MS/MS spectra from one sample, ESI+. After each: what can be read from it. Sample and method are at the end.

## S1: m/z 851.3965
437.195(100) C24H30NaO6+,438.197(28),439.198(11),644.015(6)
Best ion formula, uncertain: C48H60NaO12+. Estimated probability 0.79. Elutes at 6.5 min.

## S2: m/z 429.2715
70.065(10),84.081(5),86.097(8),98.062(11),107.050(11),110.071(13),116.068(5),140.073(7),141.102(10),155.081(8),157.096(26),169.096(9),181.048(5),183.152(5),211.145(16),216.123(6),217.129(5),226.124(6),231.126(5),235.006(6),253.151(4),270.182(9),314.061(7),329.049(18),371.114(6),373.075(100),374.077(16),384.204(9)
Best ion formula, uncertain: C20H37N4O6+. The call may need more than this one scan. Some main peaks are unassigned, so the spectrum may be mixed. Elutes at 4.2 min.

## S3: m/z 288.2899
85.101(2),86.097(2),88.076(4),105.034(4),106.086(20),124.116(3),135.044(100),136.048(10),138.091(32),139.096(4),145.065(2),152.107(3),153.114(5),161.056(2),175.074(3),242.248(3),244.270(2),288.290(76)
Best ion formula, uncertain: C17H38NO2+. Elutes at 6.1 min.

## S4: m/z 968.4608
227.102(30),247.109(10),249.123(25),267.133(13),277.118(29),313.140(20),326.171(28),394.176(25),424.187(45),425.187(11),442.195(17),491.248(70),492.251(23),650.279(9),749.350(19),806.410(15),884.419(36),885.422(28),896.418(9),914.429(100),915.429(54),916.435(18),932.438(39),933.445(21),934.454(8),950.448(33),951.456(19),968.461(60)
Mass differences fit 2 H2O to 932.438, 3 H2O to 914.429, C6H10O5 to 806.410. Formula: undetermined. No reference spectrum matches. Elutes at 4.6 min.

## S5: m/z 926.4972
169.133(10) C9H17N2O+,197.128(22) C10H17N2O2+,217.133(5),245.116(11),294.177(3) C10H24N5O5+,342.182(10) C19H24N3O3+,355.166(6) C20H23N2O4+,356.142(5),358.213(6) C20H28N3O3+,373.175(7),413.254(4),441.250(12),455.267(17),456.274(4) C27H38NO5+,486.269(11),487.282(5),554.335(15),555.337(7),583.323(26),584.329(11),654.394(13),682.392(78),683.396(40),684.393(7),730.377(8) C35H52N7O10+,827.426(15),828.438(8) C42H62N5O12+ (C3H6N4 lost),926.500(100) C45H68N9O12+ (precursor)
Tentatively CCC(C)C(NC(=O)C(Cc1ccccc1)NC(=O)C1CCCN1C(=O)C1CCCN1C(=O)C(N)C(C)C)C(=O)NC(CCC(N)=O)C(=O)N1CCCC1C(=O)NC(CCC(=O)O)C(=O)O or a related isomer (C45H67N9O12, [M+H]+). Estimated probability 0.50. Elutes at 4.3 min.

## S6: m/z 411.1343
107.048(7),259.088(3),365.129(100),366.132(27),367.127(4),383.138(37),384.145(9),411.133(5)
Mass differences fit CH2O2 to 365.129. Formula: undetermined. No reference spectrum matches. Elutes at 4.9 min.

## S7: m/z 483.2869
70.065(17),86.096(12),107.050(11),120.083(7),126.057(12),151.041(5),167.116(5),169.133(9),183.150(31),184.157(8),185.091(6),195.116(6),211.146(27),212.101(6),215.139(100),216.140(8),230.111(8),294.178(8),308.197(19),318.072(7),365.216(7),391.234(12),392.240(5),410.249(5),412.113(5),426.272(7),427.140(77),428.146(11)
Small ions: 107.050 C7H7O+, 86.096 C5H12N+, 70.065 C4H8N+. Formula: undetermined. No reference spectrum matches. Elutes at 4.3 min.

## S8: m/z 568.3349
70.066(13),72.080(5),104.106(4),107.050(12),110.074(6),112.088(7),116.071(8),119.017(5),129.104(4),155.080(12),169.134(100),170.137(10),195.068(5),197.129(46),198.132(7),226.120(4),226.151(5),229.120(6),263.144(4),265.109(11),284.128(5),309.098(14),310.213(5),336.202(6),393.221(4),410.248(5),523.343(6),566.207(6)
Small ions: 169.134 C9H17N2O+, 107.050 C7H7O+. Formula candidates: C27H46N5O8+, score 0.08. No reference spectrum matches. Elutes at 4.4 min.

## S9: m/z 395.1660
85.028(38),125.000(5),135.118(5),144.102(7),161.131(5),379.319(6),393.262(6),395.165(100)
Small ions: 144.102 C7H14NO2+, 85.028 C4H5O2+. Formula: undetermined. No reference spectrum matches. Elutes at 6.7 min.

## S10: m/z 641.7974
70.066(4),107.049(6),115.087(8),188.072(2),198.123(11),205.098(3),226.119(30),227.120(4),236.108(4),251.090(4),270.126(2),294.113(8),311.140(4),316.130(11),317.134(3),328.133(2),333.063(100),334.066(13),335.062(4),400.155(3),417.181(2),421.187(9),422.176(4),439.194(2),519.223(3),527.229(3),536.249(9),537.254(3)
Small ions: 115.087 C5H11N2O+, 107.049 C7H7O+. Formula: undetermined. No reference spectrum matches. Elutes at 4.6 min.

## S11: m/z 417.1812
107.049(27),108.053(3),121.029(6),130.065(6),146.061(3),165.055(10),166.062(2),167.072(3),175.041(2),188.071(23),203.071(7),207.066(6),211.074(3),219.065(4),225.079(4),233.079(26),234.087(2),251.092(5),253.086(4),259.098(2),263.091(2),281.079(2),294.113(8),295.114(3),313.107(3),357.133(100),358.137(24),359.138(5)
Composition C25H25N2O4+; not identified further. This scan alone may not settle the call. Elutes at 4.4 min.

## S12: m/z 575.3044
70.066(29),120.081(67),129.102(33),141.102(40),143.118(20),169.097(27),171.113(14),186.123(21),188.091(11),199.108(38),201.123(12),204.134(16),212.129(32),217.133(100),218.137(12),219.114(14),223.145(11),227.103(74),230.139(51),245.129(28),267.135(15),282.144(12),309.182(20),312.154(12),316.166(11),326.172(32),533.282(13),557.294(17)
Mass differences fit H2O to 557.294. Small ions: 171.113 C8H15N2O2+, 169.097 C8H13N2O2+, 143.118 C7H15N2O+, 141.102 C7H13N2O+, 129.102 C6H13N2O+, 120.081 C8H10N+. Formula candidates: C24H43N6O10+, score 0.16. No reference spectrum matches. Elutes at 4.2 min.

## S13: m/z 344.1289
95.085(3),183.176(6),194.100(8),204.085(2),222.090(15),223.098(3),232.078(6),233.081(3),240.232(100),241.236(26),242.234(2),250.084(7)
Best ion formula, uncertain: C22H18NO3+. This scan alone may not settle the call. Some main peaks are unassigned, so the spectrum may be mixed. Elutes at 5.8 min.

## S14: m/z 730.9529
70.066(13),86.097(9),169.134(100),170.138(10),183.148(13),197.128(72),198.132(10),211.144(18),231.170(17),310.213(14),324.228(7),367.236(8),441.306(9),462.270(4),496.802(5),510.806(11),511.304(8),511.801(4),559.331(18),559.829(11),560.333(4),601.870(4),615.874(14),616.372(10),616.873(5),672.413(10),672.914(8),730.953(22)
Small ions: 169.134 C9H17N2O+, 86.097 C5H12N+. Formula: undetermined. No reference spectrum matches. Elutes at 5.1 min.

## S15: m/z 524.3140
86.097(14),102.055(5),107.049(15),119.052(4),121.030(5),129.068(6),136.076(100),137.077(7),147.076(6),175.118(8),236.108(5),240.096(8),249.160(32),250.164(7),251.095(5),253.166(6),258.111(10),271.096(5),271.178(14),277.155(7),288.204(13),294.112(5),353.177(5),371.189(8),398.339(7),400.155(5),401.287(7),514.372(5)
Small ions: 147.076 C5H11N2O3+, 136.076 C8H10NO+, 107.049 C7H7O+, 102.055 C4H8NO2+, 86.097 C5H12N+. Formula: undetermined. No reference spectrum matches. Elutes at 4.7 min.

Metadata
Source given for the study: food metagenome
Acquired on: maXis
Preparation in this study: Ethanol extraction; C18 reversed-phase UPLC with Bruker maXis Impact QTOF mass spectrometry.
Sample: material: food; method: C18 RP-UPLC, Bruker maXis Impact QTOF; extract: ethanol
Dataset: ONR - Human Diet - QTOF
